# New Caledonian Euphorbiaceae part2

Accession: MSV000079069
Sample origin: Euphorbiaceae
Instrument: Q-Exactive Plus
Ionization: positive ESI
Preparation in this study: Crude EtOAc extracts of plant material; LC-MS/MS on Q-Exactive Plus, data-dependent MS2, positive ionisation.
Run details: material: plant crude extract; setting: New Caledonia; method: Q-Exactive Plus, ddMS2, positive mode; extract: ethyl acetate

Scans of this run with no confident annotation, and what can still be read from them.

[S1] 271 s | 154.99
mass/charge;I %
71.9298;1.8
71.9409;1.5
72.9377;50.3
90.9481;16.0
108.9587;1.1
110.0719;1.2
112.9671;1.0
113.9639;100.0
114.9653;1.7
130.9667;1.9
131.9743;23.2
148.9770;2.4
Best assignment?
Likely inorganic or metal-containing ion.

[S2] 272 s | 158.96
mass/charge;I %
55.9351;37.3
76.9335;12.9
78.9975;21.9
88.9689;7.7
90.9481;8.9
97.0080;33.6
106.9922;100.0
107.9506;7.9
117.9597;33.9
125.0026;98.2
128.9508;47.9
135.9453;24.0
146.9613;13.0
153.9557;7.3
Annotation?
Probably not a sample metabolite as such: calcium adduct ion, CaC4H2NO2Na+.

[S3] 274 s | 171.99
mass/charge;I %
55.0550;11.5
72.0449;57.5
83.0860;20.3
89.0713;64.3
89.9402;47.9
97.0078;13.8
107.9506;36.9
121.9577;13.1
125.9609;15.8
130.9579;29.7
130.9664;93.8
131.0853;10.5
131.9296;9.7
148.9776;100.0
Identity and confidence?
Likely inorganic or metal-containing ion.

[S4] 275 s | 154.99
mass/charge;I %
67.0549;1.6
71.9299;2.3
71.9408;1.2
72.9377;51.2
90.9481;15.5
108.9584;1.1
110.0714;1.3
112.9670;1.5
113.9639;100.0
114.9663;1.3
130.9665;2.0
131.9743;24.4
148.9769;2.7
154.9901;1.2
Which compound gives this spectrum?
Likely inorganic or metal-containing ion.

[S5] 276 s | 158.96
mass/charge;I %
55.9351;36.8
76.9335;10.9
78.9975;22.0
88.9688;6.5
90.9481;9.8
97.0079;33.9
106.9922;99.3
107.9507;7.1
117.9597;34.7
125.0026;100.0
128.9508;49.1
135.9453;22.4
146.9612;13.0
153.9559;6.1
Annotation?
Probably not a sample metabolite as such: calcium adduct ion, CaC4H2NO2Na+.

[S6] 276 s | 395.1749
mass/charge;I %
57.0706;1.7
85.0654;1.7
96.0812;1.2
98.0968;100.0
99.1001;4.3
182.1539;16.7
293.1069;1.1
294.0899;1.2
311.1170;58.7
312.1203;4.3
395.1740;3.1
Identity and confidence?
Low-mass fragments fit 98.0968 C6H12N+. Formula: undetermined. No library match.

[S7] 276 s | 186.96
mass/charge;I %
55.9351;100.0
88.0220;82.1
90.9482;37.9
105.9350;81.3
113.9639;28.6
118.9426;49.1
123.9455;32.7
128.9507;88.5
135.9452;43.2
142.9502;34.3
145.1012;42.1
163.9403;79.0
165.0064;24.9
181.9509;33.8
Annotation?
Likely inorganic or metal-containing ion.

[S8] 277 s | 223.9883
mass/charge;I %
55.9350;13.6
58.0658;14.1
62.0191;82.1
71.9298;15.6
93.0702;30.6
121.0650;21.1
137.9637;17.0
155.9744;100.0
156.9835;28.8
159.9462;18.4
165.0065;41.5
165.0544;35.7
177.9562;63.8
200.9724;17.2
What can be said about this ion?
Likely inorganic or metal-containing ion.

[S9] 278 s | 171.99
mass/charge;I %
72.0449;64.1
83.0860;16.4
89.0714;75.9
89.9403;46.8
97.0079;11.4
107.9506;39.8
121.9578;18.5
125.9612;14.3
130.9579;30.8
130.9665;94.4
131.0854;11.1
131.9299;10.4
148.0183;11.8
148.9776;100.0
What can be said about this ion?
Likely inorganic or metal-containing ion.

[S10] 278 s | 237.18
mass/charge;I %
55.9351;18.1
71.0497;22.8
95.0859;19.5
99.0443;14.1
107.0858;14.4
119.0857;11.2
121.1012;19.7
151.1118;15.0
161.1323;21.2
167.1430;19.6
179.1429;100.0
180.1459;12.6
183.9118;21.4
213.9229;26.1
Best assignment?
Formula: undetermined. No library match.

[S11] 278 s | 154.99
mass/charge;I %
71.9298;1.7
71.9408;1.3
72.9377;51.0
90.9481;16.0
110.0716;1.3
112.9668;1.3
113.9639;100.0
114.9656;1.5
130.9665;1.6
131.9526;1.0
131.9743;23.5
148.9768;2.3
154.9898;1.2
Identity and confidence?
Likely inorganic or metal-containing ion.

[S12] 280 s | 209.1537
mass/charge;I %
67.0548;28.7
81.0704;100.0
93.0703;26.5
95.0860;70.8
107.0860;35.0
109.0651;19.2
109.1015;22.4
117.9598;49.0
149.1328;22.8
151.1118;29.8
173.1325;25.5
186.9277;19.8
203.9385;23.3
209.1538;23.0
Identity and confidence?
Low-mass fragments fit 151.1118 C10H15O+, 149.1328 C11H17+, 109.1015 C8H13+, 109.0651 C7H9O+, 107.0860 C8H11+, 95.0860 C7H11+, 93.0703 C7H9+, 81.0704 C6H9+, 67.0548 C5H7+. Formula: undetermined. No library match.

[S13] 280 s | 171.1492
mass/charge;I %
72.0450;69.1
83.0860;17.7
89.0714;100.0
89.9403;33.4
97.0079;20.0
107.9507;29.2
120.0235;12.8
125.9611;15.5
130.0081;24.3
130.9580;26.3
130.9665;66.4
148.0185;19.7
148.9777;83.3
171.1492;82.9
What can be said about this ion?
Low-mass fragments fit 89.0714 C3H9N2O+, 83.0860 C6H11+, 72.0450 C3H6NO+. Formula: undetermined. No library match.

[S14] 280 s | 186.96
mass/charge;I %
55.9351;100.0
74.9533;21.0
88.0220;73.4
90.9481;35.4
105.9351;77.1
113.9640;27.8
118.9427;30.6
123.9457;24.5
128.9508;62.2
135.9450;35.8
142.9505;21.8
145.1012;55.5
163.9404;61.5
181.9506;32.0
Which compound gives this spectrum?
Likely inorganic or metal-containing ion.

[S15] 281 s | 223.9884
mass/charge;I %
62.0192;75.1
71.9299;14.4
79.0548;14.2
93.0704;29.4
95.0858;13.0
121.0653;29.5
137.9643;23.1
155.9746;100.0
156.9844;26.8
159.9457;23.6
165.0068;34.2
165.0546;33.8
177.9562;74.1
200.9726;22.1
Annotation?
Likely inorganic or metal-containing ion.

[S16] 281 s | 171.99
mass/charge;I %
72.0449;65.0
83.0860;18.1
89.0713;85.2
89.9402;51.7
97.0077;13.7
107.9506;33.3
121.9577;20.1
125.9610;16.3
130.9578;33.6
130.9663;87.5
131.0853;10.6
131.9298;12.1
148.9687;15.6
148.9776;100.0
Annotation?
Likely inorganic or metal-containing ion.

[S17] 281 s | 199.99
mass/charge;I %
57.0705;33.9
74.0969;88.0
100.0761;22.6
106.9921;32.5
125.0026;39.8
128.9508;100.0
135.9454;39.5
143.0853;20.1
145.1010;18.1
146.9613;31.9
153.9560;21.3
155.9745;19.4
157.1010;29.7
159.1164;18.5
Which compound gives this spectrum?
Probably not a sample metabolite as such: iron adduct ion, FeC4H13O3Cl+.

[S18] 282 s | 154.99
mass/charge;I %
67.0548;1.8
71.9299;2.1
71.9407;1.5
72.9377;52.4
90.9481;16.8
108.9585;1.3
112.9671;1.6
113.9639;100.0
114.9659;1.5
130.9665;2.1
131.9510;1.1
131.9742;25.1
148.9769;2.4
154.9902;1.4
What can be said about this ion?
Likely inorganic or metal-containing ion.

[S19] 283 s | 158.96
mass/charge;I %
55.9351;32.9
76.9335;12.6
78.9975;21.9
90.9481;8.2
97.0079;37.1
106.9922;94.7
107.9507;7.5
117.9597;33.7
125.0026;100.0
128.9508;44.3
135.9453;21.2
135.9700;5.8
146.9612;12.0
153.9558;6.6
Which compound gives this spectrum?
Probably not a sample metabolite as such: calcium adduct ion, CaC4H2NO2Na+.

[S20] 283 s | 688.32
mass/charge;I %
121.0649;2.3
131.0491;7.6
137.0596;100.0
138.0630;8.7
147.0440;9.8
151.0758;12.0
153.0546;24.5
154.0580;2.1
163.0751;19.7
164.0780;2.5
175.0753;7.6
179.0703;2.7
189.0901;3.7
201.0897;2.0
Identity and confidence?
Low-mass fragments fit 153.0546 C8H9O3+, 151.0758 C9H11O2+. Formula: undetermined. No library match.

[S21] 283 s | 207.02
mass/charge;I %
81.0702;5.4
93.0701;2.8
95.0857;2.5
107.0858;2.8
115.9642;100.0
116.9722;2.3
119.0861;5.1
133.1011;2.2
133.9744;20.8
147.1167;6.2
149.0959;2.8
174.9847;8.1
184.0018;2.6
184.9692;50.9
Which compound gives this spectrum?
Likely inorganic or metal-containing ion.

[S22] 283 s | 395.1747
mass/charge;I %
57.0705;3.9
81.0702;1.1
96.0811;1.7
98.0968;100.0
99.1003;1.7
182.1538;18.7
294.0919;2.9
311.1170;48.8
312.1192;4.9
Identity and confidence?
Low-mass fragments fit 98.0968 C6H12N+. Formula: undetermined. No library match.

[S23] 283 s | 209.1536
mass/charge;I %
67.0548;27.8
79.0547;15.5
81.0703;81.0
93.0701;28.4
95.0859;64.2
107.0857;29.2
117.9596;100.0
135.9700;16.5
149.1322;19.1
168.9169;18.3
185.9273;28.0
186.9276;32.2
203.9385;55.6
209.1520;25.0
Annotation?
Low-mass fragments fit 149.1322 C11H17+, 107.0857 C8H11+, 95.0859 C7H11+, 93.0701 C7H9+, 81.0703 C6H9+, 79.0547 C6H7+, 67.0548 C5H7+. Formula: undetermined. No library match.

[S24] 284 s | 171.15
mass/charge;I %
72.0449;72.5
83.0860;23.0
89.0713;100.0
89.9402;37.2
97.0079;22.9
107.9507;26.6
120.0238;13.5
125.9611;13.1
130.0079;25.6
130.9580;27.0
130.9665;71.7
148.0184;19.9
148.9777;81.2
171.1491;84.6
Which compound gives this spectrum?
Low-mass fragments fit 89.0713 C3H9N2O+, 83.0860 C6H11+, 72.0449 C3H6NO+. Formula: undetermined. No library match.

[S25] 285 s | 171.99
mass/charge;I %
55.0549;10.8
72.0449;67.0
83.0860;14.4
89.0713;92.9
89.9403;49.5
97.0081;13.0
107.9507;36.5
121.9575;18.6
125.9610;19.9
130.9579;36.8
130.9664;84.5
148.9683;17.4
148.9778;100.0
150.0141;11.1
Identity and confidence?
Likely inorganic or metal-containing ion.

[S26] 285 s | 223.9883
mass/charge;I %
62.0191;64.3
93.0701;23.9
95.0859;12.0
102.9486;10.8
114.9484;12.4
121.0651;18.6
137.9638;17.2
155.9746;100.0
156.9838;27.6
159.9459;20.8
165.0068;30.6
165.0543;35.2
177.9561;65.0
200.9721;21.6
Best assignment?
Likely inorganic or metal-containing ion.

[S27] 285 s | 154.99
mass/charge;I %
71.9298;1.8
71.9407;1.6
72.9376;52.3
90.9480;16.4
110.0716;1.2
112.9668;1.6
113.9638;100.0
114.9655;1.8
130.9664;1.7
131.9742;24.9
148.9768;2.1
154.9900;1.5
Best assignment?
Likely inorganic or metal-containing ion.

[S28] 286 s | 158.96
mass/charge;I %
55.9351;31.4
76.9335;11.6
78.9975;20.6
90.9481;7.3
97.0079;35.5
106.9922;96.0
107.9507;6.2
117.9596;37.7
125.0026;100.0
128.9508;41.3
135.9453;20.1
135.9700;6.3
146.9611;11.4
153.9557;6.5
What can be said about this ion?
Probably not a sample metabolite as such: calcium adduct ion, CaC4H2NO2Na+.

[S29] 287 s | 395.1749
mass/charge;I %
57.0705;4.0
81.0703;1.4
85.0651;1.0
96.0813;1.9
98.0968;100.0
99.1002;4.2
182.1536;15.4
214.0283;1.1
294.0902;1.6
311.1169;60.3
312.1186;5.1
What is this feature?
Low-mass fragments fit 98.0968 C6H12N+. Formula: undetermined. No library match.
